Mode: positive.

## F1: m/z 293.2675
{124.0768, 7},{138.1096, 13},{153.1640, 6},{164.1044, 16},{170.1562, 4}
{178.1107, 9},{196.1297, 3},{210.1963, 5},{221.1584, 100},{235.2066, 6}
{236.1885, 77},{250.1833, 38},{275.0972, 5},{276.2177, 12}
Composition C17H33N4+; not identified further. This scan alone may not settle the call. Some main peaks are unassigned, so the spectrum may be mixed. tR 85.4 min.

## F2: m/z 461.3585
{100.1109, 7},{117.0058, 4},{141.0781, 4},{149.0223, 100} <C8H5O3+>,{169.8181, 5}
{194.1550, 4},{244.7469, 4},{255.1195, 12},{293.7623, 5},{307.1400, 4}
{331.0337, 5},{368.2470, 5},{389.2465, 6},{461.3522, 8}
Likely formula C29H48O4 ([M+H]+, ion C29H49O4+). Class: Benzene and substituted derivatives. (p = 0.76). tR 85.4 min.
Chance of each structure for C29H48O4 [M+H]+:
- 1-O-decyl 2-O-undecyl benzene-1,2-dicarboxylate, CCCCCCCCCCCOC(=O)c1ccccc1C(=O)OCCCCCCCCCC 20%
- 2-henicosoxycarbonylbenzoic acid, CCCCCCCCCCCCCCCCCCCCCOC(=O)c1ccccc1C(=O)O 7%
- something else 73%

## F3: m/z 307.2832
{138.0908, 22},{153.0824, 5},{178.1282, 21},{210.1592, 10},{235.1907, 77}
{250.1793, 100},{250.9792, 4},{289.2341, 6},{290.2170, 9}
Composition C18H35N4+; not identified further. This scan alone may not settle the call. Some main peaks are unassigned, so the spectrum may be mixed. tR 85.7 min.

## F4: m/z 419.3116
{100.1111, 9},{123.0411, 8},{123.0791, 10} <C8H11O+>,{149.0224, 99} <C8H5O3+>,{179.8679, 5}
{182.0896, 5},{197.0769, 10},{206.9842, 6},{213.1085, 6},{238.0577, 5}
{245.2626, 5},{360.8367, 100},{361.0194, 8},{386.3119, 5}
Ion formula probably C26H43O4+. (p = 0.63). tR 85.7 min.

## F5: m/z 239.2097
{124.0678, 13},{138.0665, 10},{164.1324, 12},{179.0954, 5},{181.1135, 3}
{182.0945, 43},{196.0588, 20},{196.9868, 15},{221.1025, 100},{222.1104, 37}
Composition C14H27N2O+; not identified further. This scan alone may not settle the call. Some main peaks are unassigned, so the spectrum may be mixed. tR 85.8 min.

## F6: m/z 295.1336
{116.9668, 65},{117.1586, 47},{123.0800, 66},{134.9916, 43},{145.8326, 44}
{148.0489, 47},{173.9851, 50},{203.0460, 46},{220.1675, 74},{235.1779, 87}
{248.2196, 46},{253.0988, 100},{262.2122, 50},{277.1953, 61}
Reads as siloxane background ion. This scan alone may not settle the call. (p = 0.93). tR 85.9 min.

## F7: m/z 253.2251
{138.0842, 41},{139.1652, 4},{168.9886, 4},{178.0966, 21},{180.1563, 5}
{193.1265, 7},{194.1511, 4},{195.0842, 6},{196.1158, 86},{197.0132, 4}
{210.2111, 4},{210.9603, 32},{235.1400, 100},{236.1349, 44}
Composition C15H29N2O+; not identified further. This scan alone may not settle the call. Some main peaks are unassigned, so the spectrum may be mixed. tR 85.9 min.

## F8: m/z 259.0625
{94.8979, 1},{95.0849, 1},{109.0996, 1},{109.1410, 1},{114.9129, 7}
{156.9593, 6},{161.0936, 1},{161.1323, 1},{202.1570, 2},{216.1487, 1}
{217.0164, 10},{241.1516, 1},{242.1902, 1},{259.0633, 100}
Precursor loses C3H6 to 217.0164. By mass alone: 95.0849 C7H11+. tR 85.9 min.

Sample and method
Species: Mus musculus
Preparation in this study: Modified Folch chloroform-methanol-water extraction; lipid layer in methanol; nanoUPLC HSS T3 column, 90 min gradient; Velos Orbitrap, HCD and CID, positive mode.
Material: lung
Method: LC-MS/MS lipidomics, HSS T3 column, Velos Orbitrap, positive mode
Strain: C57BL/6J
Title: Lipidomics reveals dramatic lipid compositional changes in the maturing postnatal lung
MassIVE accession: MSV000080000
